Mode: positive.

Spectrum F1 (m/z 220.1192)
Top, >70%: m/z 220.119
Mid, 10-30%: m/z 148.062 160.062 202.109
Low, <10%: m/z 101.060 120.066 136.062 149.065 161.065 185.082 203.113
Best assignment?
[M+H]+ of C10H13N5O, probably Zeatin, CC(=CCNc1nc[nH]c2ncnc1-2)CO. Elutes at 18 s.
Possible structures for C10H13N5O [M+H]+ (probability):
- Zeatin, CC(=CCNc1nc[nH]c2ncnc1-2)CO: 88%
- something else: 12%
Annotated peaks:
- 136.062: C5H6N5+ protonated adenine
- 148.062: C6H6N5+ (piece *CNc1nc[nH]c2ncnc1-2)
- 160.062: C7H6N5+ loss of C3H8O
- 185.082: C10H9N4+ loss of H2O + NH3
- 202.109: C10H12N5+ loss of H2O
- 220.119: precursor

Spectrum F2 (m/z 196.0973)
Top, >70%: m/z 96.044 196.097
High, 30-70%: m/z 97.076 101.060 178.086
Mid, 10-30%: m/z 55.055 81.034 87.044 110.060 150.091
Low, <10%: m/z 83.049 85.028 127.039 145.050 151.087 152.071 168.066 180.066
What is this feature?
Likely formula C10H13NO3 ([M+H]+, ion C10H14NO3+). Elutes at 29 s.
Annotated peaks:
- 55.055: C4H7+
- 81.034: C5H5O+
- 83.049: C5H7O+
- 85.028: C4H5O2+
- 87.044: C4H7O2+
- 96.044: C5H6NO+
- 101.060: C5H9O2+ loss of C5H5NO
- 110.060: C6H8NO+ loss of C4H6O2
- 127.039: C6H7O3+ loss of C4H7N
- 150.091: C9H12NO+ loss of CH2O2
- 152.071: C8H10NO2+ loss of C2H4O
- 168.066: C8H10NO3+ loss of C2H4
- 178.086: C10H12NO2+ loss of H2O
- 180.066: C9H10NO3+ loss of CH4
- 196.097: precursor

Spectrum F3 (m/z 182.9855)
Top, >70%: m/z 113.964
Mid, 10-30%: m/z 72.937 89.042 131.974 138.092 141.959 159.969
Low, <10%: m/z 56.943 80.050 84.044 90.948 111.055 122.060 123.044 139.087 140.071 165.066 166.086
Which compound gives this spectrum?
Reads as inorganic or metal-containing ion. Elutes at 37 s.

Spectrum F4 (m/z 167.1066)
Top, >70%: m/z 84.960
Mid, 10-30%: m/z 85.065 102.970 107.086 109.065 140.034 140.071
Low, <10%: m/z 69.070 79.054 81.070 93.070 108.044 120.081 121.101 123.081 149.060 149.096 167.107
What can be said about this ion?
Likely formula C10H14O2 ([M+H]+, ion C10H15O2+). Some main peaks are unassigned, so the spectrum may be mixed. Elutes at 44 s.

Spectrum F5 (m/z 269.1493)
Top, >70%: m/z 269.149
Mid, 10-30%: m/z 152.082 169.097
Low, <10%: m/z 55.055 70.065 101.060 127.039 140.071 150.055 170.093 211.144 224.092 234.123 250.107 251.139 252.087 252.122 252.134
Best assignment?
Best ion formula, uncertain: C13H21N2O4+. A better scan would help confirm this. Elutes at 45 s.
Annotated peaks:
- 55.055: C4H7+
- 70.065: C4H8N+
- 101.060: C5H9O2+
- 127.039: C6H7O3+
- 140.071: C7H10NO2+
- 150.055: C8H8NO2+
- 169.097: C8H13N2O2+
- 211.144: C11H19N2O2+ loss of C2H2O2
- 224.092: C11H14NO4+ loss of C2H7N
- 251.139: C13H19N2O3+ loss of H2O
- 269.149: precursor

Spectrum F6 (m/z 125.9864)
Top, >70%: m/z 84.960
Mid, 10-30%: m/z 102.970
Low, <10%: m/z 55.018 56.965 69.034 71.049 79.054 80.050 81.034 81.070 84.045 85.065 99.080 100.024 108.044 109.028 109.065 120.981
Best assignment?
Probably not a sample metabolite as such: calcium adduct ion, CaC3H4NO2+. Elutes at 46 s.

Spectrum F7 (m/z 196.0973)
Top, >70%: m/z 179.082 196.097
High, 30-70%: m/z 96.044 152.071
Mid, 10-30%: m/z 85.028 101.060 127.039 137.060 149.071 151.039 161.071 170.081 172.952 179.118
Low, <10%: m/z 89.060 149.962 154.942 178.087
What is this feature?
Best ion formula, uncertain: C10H14NO3+. Elutes at 51 s.
Annotated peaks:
- 85.028: C4H5O2+
- 89.060: C4H9O2+
- 96.044: C5H6NO+
- 101.060: C5H9O2+ loss of C5H5NO
- 127.039: C6H7O3+ loss of C4H7N
- 137.060: C8H9O2+ loss of C2H5NO
- 151.039: C8H7O3+ loss of C2H7N
- 152.071: C8H10NO2+ loss of C2H4O
- 170.081: C8H12NO3+ loss of C2H2
- 178.087: C10H12NO2+ loss of H2O
- 196.097: precursor

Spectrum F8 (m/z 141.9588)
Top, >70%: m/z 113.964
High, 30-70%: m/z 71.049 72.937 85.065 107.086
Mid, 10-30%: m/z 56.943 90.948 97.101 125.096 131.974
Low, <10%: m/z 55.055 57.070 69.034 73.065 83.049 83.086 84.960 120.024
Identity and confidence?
Probably not a sample metabolite as such: iron adduct ion, FeC3H4NO2+. Elutes at 52 s.

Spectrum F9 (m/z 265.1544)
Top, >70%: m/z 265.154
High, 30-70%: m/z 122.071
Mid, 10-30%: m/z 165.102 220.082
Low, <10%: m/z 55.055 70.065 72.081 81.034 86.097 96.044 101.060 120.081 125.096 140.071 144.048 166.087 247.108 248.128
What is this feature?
Best ion formula, uncertain: C14H21N2O3+. Elutes at 55 s.

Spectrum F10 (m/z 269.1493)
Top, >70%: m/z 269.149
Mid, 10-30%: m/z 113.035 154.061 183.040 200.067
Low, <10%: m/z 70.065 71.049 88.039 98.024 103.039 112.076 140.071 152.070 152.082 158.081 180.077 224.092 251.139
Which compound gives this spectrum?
Likely formula C13H20N2O4 ([M+H]+, ion C13H21N2O4+). A better scan would help confirm this. Elutes at 56 s.
Annotated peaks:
- 70.065: C4H8N+
- 71.049: C4H7O+
- 88.039: C3H6NO2+
- 98.024: C4H4NO2+
- 103.039: C4H7O3+
- 112.076: C6H10NO+
- 113.035: C4H5N2O2+
- 140.071: C7H10NO2+
- 152.070: C8H10NO2+
- 158.081: C7H12NO3+
- 183.040: C7H7N2O4+ loss of C6H14
- 224.092: C11H14NO4+ loss of C2H7N
- 251.139: C13H19N2O3+ loss of H2O
- 269.149: precursor

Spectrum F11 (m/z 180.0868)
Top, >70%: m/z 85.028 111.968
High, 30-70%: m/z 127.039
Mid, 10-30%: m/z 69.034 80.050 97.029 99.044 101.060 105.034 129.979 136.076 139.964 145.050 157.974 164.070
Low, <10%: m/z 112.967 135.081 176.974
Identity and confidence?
Ion formula C6H14NO5+; adduct and structure open. Elutes at 56 s.

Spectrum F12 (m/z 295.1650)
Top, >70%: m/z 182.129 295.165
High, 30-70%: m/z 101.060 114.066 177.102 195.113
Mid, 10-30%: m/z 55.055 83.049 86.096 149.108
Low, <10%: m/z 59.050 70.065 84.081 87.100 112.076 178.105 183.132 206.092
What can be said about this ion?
Ion formula C15H23N2O4+; adduct and structure open. A better scan would help confirm this. Elutes at 64 s.
Annotated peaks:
- 55.055: C4H7+
- 59.050: C3H7O+
- 70.065: C4H8N+
- 83.049: C5H7O+
- 84.081: C5H10N+
- 86.096: C5H12N+
- 101.060: C5H9O2+
- 112.076: C6H10NO+
- 149.108: C9H13N2+
- 177.102: C10H13N2O+
- 195.113: C10H15N2O2+
- 295.165: precursor

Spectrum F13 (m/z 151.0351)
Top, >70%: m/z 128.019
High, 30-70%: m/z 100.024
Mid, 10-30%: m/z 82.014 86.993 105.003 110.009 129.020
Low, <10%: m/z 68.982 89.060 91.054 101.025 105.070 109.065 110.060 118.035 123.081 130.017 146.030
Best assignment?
Probably not a sample metabolite as such: magnesium adduct ion, MgC5H7N2O2+. Elutes at 64 s.

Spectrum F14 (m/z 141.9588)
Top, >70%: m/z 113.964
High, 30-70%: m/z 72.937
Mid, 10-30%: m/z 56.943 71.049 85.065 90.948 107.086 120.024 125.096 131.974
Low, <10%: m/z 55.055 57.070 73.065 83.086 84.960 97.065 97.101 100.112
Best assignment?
Probably not a sample metabolite as such: iron adduct ion, FeC3H4NO2+. Elutes at 65 s.

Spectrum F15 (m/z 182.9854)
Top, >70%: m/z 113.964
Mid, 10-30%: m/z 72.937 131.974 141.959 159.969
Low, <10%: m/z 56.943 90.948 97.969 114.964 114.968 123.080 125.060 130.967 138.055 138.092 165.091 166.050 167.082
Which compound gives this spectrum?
Reads as inorganic or metal-containing ion. Elutes at 66 s.

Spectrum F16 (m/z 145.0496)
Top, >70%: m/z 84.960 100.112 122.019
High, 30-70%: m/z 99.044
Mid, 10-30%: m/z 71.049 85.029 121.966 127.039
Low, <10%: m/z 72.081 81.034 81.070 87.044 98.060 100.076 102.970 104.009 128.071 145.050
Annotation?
Ion formula C6H9O4+; adduct and structure open. Some main peaks are unassigned, so the spectrum may be mixed. Elutes at 71 s.

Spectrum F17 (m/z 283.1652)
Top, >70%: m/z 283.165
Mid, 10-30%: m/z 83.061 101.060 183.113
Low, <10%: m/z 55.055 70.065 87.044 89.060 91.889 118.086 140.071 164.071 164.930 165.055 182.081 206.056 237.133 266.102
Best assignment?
Best ion formula, uncertain: C14H23N2O4+. Elutes at 71 s.
Annotated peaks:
- 55.055: C4H7+
- 70.065: C4H8N+
- 83.061: C4H7N2+
- 87.044: C4H7O2+
- 101.060: C5H9O2+
- 118.086: C5H12NO2+
- 140.071: C7H10NO2+
- 164.071: C9H10NO2+
- 165.055: C9H9O3+
- 182.081: C9H12NO3+
- 183.113: C9H15N2O2+
- 283.165: precursor

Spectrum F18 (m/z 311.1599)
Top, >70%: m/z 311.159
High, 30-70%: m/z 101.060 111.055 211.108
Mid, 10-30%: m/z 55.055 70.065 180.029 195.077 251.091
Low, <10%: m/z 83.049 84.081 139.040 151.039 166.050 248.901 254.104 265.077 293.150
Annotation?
Likely formula C15H22N2O5 ([M+H]+, ion C15H23N2O5+). A better scan would help confirm this. Elutes at 71 s.
Annotated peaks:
- 55.055: C4H7+
- 70.065: C4H8N+
- 83.049: C5H7O+
- 84.081: C5H10N+
- 101.060: C5H9O2+
- 111.055: C5H7N2O+
- 139.040: C7H7O3+
- 151.039: C8H7O3+
- 166.050: C8H8NO3+
- 180.029: C8H6NO4+
- 195.077: C9H11N2O3+
- 211.108: C10H15N2O3+
- 251.091: C13H15O5+ loss of C2H8N2
- 293.150: C15H21N2O4+ loss of H2O
- 311.159: precursor

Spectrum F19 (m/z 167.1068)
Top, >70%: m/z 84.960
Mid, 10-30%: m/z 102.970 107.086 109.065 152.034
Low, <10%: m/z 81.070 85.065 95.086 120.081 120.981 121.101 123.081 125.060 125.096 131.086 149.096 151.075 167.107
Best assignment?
Likely formula C10H14O2 ([M+H]+, ion C10H15O2+). Some main peaks are unassigned, so the spectrum may be mixed. Elutes at 74 s.

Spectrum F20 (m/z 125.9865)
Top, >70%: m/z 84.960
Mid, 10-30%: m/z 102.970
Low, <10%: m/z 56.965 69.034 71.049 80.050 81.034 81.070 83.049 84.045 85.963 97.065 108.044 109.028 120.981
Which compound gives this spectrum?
Probably not a sample metabolite as such: calcium adduct ion, CaC3H4NO2+. Elutes at 74 s.

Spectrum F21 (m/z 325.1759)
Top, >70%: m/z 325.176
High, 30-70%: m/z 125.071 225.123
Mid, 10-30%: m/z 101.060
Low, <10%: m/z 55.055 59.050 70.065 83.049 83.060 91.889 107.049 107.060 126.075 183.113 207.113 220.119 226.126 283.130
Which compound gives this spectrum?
Best ion formula, uncertain: C16H25N2O5+. A better scan would help confirm this. Elutes at 75 s.
Annotated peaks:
- 55.055: C4H7+
- 70.065: C4H8N+
- 83.049: C5H7O+
- 101.060: C5H9O2+
- 125.071: C6H9N2O+
- 220.119: C9H18NO5+
- 225.123: C11H17N2O3+
- 325.176: precursor

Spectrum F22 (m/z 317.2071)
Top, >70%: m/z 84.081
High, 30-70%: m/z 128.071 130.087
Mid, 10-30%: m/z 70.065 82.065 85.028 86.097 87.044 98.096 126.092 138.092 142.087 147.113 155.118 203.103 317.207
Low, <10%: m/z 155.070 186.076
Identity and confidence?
Likely formula C15H28N2O5 ([M+H]+, ion C15H29N2O5+). Elutes at 75 s.
Annotated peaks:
- 70.065: C4H8N+
- 82.065: C5H8N+
- 84.081: C5H10N+
- 85.028: C4H5O2+
- 86.097: C5H12N+
- 87.044: C4H7O2+
- 98.096: C6H12N+
- 126.092: C7H12NO+
- 128.071: C6H10NO2+
- 130.087: C6H12NO2+
- 138.092: C8H12NO+
- 142.087: C7H12NO2+
- 147.113: C6H15N2O2+
- 155.070: C8H11O3+
- 155.118: C8H15N2O+
- 186.076: C8H12NO4+
- 203.103: C8H15N2O4+
- 317.207: precursor

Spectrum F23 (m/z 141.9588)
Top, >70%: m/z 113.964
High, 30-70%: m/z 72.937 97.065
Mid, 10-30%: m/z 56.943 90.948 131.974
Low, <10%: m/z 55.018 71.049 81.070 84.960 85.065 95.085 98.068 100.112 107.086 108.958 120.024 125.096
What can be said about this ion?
Probably not a sample metabolite as such: iron adduct ion, FeC3H4NO2+. Elutes at 76 s.

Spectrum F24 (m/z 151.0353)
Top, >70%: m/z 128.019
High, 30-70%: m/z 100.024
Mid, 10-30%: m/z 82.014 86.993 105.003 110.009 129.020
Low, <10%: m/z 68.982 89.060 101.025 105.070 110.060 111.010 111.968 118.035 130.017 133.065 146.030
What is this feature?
Probably not a sample metabolite as such: magnesium adduct ion, MgC5H7N2O2+. Elutes at 77 s.

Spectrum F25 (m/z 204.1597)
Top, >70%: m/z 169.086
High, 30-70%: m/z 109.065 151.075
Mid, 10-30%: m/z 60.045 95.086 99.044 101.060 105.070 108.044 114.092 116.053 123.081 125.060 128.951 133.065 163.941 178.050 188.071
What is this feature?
Best ion formula, uncertain: C10H22NO3+. A better scan would help confirm this. Some main peaks are unassigned, so the spectrum may be mixed. Elutes at 78 s.

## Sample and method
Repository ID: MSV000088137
